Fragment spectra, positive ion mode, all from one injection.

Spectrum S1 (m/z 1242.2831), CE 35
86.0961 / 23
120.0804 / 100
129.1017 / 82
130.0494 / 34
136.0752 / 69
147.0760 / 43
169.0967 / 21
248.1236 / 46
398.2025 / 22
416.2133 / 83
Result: By mass alone: 169.0967 C8H13N2O2+, 147.0760 C5H11N2O3+, 136.0752 C8H10NO+, 130.0494 C5H8NO3+, 129.1017 C6H13N2O+, 120.0804 C8H10N+, 86.0961 C5H12N+. The spectrum may be mixed. Observed at 8.3 min.

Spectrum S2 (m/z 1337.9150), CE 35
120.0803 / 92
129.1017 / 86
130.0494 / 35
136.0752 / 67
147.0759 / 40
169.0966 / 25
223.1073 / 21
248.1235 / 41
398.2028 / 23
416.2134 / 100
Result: By mass alone: 169.0966 C8H13N2O2+, 147.0759 C5H11N2O3+, 136.0752 C8H10NO+, 130.0494 C5H8NO3+, 129.1017 C6H13N2O+, 120.0803 C8H10N+. Observed at 8.2 min.

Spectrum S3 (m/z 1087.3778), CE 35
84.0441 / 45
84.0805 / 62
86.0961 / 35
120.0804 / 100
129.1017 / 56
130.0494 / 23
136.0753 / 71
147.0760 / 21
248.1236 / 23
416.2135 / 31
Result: By mass alone: 147.0760 C5H11N2O3+, 136.0753 C8H10NO+, 130.0494 C5H8NO3+, 129.1017 C6H13N2O+, 120.0804 C8H10N+, 86.0961 C5H12N+, 84.0805 C5H10N+, 84.0441 C4H6NO+. The spectrum may be mixed. Observed at 8.3 min.

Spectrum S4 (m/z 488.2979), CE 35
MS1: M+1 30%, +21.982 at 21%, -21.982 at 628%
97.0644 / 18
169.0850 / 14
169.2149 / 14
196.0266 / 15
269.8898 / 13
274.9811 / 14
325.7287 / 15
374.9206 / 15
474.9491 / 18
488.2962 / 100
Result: The ion is C26H43NNaO6+. Another ion of the same compound would help confirm this. Observed at 8.3 min.

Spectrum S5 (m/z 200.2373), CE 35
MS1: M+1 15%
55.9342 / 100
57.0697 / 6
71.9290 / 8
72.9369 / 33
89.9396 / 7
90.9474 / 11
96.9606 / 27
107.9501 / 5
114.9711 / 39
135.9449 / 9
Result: Reads as inorganic or metal-containing ion. Estimated probability 0.80. Observed at 8.3 min.

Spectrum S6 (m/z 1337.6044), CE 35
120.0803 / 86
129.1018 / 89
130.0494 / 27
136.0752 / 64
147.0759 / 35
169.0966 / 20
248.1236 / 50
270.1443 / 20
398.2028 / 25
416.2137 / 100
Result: By mass alone: 169.0966 C8H13N2O2+, 147.0759 C5H11N2O3+, 136.0752 C8H10NO+, 130.0494 C5H8NO3+, 129.1018 C6H13N2O+, 120.0803 C8H10N+. Observed at 8.2 min.

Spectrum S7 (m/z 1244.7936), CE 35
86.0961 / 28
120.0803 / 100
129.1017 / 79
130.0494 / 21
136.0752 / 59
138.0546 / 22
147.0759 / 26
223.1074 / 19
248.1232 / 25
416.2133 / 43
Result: By mass alone: 147.0759 C5H11N2O3+, 138.0546 C7H8NO2+, 136.0752 C8H10NO+, 130.0494 C5H8NO3+, 129.1017 C6H13N2O+, 120.0803 C8H10N+, 86.0961 C5H12N+. Observed at 8.3 min.

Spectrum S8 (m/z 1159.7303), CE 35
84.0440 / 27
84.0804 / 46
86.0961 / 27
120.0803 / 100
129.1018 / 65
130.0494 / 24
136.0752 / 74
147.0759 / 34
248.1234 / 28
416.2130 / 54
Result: By mass alone: 147.0759 C5H11N2O3+, 136.0752 C8H10NO+, 130.0494 C5H8NO3+, 129.1018 C6H13N2O+, 120.0803 C8H10N+, 86.0961 C5H12N+, 84.0804 C5H10N+, 84.0440 C4H6NO+. The spectrum may be mixed. Observed at 8.2 min.

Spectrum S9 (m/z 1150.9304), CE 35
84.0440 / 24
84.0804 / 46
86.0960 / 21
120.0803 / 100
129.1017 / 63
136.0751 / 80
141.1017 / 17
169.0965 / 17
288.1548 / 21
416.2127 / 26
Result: By mass alone: 169.0965 C8H13N2O2+, 141.1017 C7H13N2O+, 136.0751 C8H10NO+, 129.1017 C6H13N2O+, 120.0803 C8H10N+, 86.0960 C5H12N+, 84.0804 C5H10N+, 84.0440 C4H6NO+. The spectrum may be mixed. Observed at 8.3 min.

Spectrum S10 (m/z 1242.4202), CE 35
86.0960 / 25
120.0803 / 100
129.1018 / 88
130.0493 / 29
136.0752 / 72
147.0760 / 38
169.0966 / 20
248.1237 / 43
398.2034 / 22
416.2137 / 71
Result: By mass alone: 169.0966 C8H13N2O2+, 147.0760 C5H11N2O3+, 136.0752 C8H10NO+, 130.0493 C5H8NO3+, 129.1018 C6H13N2O+, 120.0803 C8H10N+, 86.0960 C5H12N+. The spectrum may be mixed. Observed at 8.3 min.

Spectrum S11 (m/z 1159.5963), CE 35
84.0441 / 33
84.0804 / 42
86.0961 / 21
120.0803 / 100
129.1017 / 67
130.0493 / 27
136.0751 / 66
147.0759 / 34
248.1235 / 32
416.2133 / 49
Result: By mass alone: 147.0759 C5H11N2O3+, 136.0751 C8H10NO+, 130.0493 C5H8NO3+, 129.1017 C6H13N2O+, 120.0803 C8H10N+, 86.0961 C5H12N+, 84.0804 C5H10N+, 84.0441 C4H6NO+. The spectrum may be mixed. Observed at 8.2 min.

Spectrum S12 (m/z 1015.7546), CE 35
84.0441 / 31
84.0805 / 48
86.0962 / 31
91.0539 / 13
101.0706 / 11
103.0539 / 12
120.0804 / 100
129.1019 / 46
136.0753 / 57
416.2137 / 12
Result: By mass alone: 136.0753 C8H10NO+, 129.1019 C6H13N2O+, 120.0804 C8H10N+, 103.0539 C8H7+, 101.0706 C4H9N2O+, 91.0539 C7H7+, 86.0962 C5H12N+, 84.0805 C5H10N+, 84.0441 C4H6NO+. The spectrum may be mixed. Observed at 8.2 min.

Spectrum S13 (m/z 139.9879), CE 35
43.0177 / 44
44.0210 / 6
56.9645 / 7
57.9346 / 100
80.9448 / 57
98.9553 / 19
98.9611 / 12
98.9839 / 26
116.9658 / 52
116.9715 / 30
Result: Reads as inorganic or metal-containing ion. Estimated probability 0.80. Observed at 8.2 min.

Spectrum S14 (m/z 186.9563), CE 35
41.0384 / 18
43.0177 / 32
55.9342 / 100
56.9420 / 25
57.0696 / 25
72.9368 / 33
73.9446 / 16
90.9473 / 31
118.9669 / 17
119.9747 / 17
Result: Reads as inorganic or metal-containing ion. Estimated probability 0.80. Observed at 8.3 min.

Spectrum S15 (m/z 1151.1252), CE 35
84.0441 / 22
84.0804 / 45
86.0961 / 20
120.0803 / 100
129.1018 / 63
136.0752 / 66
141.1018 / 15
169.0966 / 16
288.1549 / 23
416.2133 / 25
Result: By mass alone: 169.0966 C8H13N2O2+, 141.1018 C7H13N2O+, 136.0752 C8H10NO+, 129.1018 C6H13N2O+, 120.0803 C8H10N+, 86.0961 C5H12N+, 84.0804 C5H10N+, 84.0441 C4H6NO+. The spectrum may be mixed. Observed at 8.2 min.

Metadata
Source: Homo sapiens
Acquired on: Thermo Orbitrap Fusion Lumos Tribrid
Treatment: CD19 CAR T cell therapy
Material: bone marrow serum
Time: day 28 after CAR T infusion
Clinical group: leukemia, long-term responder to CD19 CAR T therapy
Method: reversed-phase positive
Run details: outcome: Long-term responders
Data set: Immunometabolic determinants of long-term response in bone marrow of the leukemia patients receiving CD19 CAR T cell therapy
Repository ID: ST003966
